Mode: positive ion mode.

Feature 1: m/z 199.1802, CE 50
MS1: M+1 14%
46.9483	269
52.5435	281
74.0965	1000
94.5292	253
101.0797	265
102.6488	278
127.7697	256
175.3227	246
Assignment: Ion formula probably C11H23N2O+. Some main peaks are unassigned, so the spectrum may be mixed. It comes off at 4.6 min.

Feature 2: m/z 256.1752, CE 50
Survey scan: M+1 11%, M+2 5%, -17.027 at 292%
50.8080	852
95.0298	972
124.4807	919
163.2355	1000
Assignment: Ion formula probably C10H26NO6+. A better scan would help confirm this. Some main peaks are unassigned, so the spectrum may be mixed. It comes off at 4.6 min.

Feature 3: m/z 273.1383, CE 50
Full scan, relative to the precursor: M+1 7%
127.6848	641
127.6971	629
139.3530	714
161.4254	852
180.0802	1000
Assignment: The ion is C19H17N2+. A better scan would help confirm this. Some main peaks are unassigned, so the spectrum may be mixed. It comes off at 4.6 min.

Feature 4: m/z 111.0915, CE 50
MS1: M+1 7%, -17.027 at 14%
67.5039	24
70.0651	177 <C4H8N+ (C2H3N lost)>
108.8050	22
111.0915	1000 <C6H11N2+ (precursor)>
Assignment: The ion is C6H11N2+. A better scan would help confirm this. (p = 0.98). It comes off at 4.6 min.

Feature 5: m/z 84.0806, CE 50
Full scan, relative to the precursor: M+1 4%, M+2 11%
42.0338	1000 <C2H4N+ (C3H6 lost)>
70.7491	124
72.5856	133
Assignment: The ion is C5H10N+. A better scan would help confirm this. (p = 0.98). It comes off at 4.6 min.
Candidates for C5H9N [M+H]+, with the chance of each: Isovaleronitrile, CC(C)CC#N 0.07; Pentanenitrile, CCCCC#N 0.04; not listed 0.89

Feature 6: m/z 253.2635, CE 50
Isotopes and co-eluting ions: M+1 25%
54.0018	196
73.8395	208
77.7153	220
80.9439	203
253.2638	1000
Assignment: The ion is C16H33N2+. A better scan would help confirm this. It comes off at 4.6 min.

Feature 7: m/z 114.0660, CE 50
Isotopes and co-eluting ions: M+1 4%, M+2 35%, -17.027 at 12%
44.0494	785 <C2H6N+ (C2H2N2O lost)>
66.2631	82
83.5580	74
87.7342	70
114.0660	1000 <C4H8N3O+ (precursor)>
Assignment: C4H8N3O+; most likely C4H7N3O as [M+H]+. No structure assigned. A better scan would help confirm this. (p = 0.71). It comes off at 4.6 min.
Candidates for C4H7N3O [M+H]+, with the chance of each: Creatinine, CN1CC(=O)NC1=N 0.33; not listed 0.67

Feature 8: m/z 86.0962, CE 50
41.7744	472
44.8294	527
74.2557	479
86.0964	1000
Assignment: The ion is C5H12N+. A better scan would help confirm this. The spectrum may be mixed. It comes off at 4.6 min.

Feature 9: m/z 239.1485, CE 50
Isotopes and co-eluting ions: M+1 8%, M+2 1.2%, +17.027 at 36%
89.0597	1000 <C4H9O2+>
116.1510	182
133.0849	329 <C6H13O3+>
Assignment: C10H23O6+; most likely C10H22O6 as [M+H]+. No structure assigned. (p = 0.72). It comes off at 4.6 min.
Candidates for C10H22O6 [M+H]+, with the chance of each: pentaethylene glycol, OCCOCCOCCOCCOCCO 0.46; not listed 0.54

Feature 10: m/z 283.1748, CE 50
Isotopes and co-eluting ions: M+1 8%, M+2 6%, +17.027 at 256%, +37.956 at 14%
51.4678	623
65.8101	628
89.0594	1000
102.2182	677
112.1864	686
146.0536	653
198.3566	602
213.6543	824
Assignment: The ion is C12H27O7+. A better scan would help confirm this. Some main peaks are unassigned, so the spectrum may be mixed. It comes off at 4.6 min.

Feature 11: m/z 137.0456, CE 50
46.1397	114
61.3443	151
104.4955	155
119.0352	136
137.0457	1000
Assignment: The ion is C5H5N4O+. A better scan would help confirm this. It comes off at 4.6 min.

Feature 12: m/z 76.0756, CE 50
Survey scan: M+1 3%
52.0376	35
58.0651	410 <C3H8N+ (H2O lost)>
59.0729	704
76.0756	1000 <C3H10NO+ (precursor)>
Assignment: C3H10NO+; most likely C3H9NO as [M+H]+. No structure assigned. (p = 0.86). It comes off at 4.6 min.
Candidates, with the chance of each: Trimethylamine N-oxide, C[N+](C)(C)[O-] as [M+H]+ 0.37; Hydroxytrimethylaminium, C[N+](C)(C)O as [M]+ 0.04; N-methylethanamine oxide, CC[NH+](C)[O-] as [M+H]+ 0.03; not listed 0.56

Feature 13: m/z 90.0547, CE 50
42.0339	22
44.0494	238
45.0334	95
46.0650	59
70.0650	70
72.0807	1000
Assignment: C3H8NO2+; most likely C3H7NO2 as [M+H]+. No structure assigned. The spectrum may be mixed. It comes off at 4.6 min.

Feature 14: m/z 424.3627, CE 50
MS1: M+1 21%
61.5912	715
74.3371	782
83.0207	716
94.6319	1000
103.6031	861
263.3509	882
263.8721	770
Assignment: Ion formula probably C22H50NO6+. A better scan would help confirm this. Some main peaks are unassigned, so the spectrum may be mixed. It comes off at 4.6 min.

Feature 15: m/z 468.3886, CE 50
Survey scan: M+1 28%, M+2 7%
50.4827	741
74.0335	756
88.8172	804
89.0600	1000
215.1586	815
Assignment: Ion formula probably C24H54NO7+. Some main peaks are unassigned, so the spectrum may be mixed. It comes off at 4.6 min.

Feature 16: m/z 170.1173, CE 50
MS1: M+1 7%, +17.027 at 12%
55.0541	1000 <C4H7+>
69.9922	541 <C2NO2+>
93.0576	873 <C6H7N+•>
Assignment: C9H16NO2+; most likely C9H15NO2 as [M+H]+. No structure assigned. (p = 0.85). It comes off at 4.6 min.

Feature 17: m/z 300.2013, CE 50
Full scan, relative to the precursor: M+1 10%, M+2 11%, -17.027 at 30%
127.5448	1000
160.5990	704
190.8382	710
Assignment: Ion formula probably C12H30NO7+. A better scan would help confirm this. Some main peaks are unassigned, so the spectrum may be mixed. It comes off at 4.6 min.

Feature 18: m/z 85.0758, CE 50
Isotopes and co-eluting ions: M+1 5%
42.0338	306 <C2H4N+ (C2H5N lost)>
44.0494	1000 <C2H6N+ (C2H3N lost)>
85.0759	359 <C4H9N2+ (precursor)>
Assignment: Ion formula probably C4H9N2+. (p = 0.72). It comes off at 4.6 min.

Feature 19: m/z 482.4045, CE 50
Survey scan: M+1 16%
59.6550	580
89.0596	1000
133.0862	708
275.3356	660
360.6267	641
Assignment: The ion is C25H56NO7+. A better scan would help confirm this. It comes off at 4.6 min.

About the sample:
MS platform: Thermo Orbitrap Exploris 240
Run type: pooled QC
Sample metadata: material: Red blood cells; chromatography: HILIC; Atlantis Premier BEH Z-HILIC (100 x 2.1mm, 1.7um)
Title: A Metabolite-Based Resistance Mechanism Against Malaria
